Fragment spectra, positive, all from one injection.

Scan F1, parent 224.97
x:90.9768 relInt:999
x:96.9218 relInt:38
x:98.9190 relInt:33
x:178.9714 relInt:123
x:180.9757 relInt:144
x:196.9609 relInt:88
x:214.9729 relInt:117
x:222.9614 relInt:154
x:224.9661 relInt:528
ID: Likely inorganic or metal-containing ion. RT = 0.6 min

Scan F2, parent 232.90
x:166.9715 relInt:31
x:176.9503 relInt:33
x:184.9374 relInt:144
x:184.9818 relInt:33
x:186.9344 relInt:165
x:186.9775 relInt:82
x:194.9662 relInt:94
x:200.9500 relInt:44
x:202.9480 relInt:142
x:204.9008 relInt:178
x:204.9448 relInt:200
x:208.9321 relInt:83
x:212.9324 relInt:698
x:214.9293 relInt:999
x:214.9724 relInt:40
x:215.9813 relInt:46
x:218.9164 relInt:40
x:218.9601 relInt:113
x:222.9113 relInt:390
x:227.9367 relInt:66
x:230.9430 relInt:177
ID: Likely inorganic or metal-containing ion. RT = 0.7 min

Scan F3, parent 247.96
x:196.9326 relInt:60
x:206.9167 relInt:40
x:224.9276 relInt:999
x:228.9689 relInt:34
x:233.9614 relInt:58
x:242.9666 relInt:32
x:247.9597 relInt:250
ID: Likely inorganic or metal-containing ion. RT = 0.8 min

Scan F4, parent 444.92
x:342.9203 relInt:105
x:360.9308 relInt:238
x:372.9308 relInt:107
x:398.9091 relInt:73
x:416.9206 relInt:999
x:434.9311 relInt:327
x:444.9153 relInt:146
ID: Likely inorganic or metal-containing ion. RT = 0.8 min

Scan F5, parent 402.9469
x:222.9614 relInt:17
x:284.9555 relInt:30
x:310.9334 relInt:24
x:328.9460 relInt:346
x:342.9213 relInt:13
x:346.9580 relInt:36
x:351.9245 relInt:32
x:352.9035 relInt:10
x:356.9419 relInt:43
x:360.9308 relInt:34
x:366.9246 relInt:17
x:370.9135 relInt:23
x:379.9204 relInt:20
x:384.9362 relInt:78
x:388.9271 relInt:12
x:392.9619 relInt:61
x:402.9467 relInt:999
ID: Likely inorganic or metal-containing ion. RT = 1.0 min

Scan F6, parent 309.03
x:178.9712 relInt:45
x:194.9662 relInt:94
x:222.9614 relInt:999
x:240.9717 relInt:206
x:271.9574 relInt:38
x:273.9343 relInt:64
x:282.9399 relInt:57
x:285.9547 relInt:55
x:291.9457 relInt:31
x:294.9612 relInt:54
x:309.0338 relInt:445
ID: Likely inorganic or metal-containing ion. RT = 1.2 min

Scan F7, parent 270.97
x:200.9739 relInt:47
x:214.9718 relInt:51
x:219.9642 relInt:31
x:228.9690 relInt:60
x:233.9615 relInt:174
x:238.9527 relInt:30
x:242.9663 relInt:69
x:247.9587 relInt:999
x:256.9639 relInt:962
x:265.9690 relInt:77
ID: Likely inorganic or metal-containing ion. RT = 1.3 min

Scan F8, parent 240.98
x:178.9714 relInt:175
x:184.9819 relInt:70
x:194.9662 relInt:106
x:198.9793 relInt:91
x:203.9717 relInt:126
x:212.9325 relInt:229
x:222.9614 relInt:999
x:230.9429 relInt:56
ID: Likely inorganic or metal-containing ion. RT = 1.5 min

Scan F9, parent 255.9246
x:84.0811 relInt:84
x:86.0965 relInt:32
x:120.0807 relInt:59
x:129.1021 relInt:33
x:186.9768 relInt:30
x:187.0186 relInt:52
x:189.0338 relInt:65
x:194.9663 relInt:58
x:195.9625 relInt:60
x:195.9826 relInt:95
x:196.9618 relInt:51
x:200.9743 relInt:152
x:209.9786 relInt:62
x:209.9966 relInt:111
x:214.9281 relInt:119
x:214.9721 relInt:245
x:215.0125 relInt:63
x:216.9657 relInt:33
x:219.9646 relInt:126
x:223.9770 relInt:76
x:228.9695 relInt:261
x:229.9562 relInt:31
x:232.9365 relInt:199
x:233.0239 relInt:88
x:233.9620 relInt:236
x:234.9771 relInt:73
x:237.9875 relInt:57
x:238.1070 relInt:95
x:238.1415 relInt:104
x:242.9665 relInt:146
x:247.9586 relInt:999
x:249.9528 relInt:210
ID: Likely inorganic or metal-containing ion. RT = 1.5 min

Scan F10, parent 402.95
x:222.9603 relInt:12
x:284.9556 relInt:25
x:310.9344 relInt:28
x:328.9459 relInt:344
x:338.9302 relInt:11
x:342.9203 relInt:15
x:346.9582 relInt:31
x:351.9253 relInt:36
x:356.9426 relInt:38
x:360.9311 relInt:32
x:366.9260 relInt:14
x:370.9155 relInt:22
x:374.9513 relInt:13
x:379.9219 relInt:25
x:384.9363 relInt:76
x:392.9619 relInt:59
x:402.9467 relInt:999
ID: Likely inorganic or metal-containing ion. RT = 1.6 min

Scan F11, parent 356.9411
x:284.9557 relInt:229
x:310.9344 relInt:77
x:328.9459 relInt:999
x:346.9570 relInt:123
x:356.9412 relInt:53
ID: Likely inorganic or metal-containing ion. RT = 1.6 min

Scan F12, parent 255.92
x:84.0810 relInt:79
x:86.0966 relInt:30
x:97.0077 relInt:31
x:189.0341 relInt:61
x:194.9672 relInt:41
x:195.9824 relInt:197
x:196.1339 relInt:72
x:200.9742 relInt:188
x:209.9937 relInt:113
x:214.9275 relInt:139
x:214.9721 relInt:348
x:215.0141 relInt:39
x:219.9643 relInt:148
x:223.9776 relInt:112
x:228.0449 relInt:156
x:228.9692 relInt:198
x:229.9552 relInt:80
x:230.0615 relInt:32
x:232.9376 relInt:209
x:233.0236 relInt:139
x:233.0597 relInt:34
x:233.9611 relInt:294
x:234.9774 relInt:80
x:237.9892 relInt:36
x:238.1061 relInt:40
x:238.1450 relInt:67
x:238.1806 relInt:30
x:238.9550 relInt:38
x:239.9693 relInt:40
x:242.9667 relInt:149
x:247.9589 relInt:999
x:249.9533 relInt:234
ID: Likely inorganic or metal-containing ion. RT = 1.7 min

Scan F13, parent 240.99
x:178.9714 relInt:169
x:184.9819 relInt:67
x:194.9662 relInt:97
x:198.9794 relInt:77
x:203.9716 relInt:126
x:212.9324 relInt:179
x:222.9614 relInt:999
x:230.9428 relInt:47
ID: Likely inorganic or metal-containing ion. RT = 2.0 min

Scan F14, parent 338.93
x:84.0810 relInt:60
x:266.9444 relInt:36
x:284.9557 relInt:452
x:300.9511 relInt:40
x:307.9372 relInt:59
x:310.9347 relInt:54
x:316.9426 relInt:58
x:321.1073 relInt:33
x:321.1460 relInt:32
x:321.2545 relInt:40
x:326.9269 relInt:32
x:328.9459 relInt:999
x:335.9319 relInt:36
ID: Likely inorganic or metal-containing ion. RT = 2.3 min

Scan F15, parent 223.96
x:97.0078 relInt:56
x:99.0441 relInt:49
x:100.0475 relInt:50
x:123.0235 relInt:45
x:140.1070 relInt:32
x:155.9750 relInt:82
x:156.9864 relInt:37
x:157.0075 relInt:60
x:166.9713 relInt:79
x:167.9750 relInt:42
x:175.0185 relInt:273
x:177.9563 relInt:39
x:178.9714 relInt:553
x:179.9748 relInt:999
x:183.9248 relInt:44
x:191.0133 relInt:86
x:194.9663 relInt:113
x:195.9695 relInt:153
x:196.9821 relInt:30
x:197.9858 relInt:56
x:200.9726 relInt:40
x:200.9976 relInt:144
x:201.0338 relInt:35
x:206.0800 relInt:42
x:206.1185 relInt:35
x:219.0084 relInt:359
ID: Likely inorganic or metal-containing ion. A better scan would help confirm this. RT = 2.3 min

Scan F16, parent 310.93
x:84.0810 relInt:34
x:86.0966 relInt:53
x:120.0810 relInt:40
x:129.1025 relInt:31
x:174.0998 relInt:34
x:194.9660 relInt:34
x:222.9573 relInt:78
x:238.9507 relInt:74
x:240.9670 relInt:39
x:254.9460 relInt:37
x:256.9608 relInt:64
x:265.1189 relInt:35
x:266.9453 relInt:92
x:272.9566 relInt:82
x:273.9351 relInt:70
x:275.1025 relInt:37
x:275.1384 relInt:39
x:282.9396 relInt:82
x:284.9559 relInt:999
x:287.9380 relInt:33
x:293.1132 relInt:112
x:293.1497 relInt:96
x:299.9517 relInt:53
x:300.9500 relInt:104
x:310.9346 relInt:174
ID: Likely inorganic or metal-containing ion. RT = 2.5 min

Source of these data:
Species named by the depositors: Pseudonitzschia
Acquired on: Q-Exactive
Study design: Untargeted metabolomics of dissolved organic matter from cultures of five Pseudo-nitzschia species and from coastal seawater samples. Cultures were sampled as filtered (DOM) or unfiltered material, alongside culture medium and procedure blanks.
Sample metadata: material: coastal seawater dissolved organic matter; extract: unfiltered; setting: coastal seawater site
Data set: Pseudonitzschia Metabolomes
